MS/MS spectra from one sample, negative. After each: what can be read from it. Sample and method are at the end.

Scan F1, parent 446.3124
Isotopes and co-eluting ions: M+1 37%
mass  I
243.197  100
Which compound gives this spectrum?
Tentative composition C23H44NO7-. This ion alone may not settle the call. Estimated probability 0.55. tR 38 s. CE 30.
Annotated peaks: 243.197: C14H27O3-

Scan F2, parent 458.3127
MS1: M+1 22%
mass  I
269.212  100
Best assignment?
A weak lead: CAR 16:1;O, C23H43NO5, [M+HCOO]-. Estimated probability 0.53. tR 42 s. CE 30.
Annotated peaks: 269.212: C16H29O3-

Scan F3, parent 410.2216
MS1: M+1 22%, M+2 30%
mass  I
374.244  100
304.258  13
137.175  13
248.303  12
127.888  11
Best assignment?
Mass differences fit HCl to 374.244. Candidate ion formulas, none certain: C21H33ClN3O3- (score 0.10, explains 42%). tR 37 s. CE 30.

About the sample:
Organism or sample type: Homo sapiens
Instrument: Thermo Q Exactive HF hybrid Orbitrap
Genotype: HADHA knockout
Material: iPSC-derived cardiomyocytes
Mass range: lowmz
Treatment: fatty acid supplementation
Method: reversed phase C18, negative mode
Time: 6 days
Title: TFPa/HADHA is required for fatty acid beta-oxidation and cardiolipin re-modeling in human cardiomyocytes (part-I)
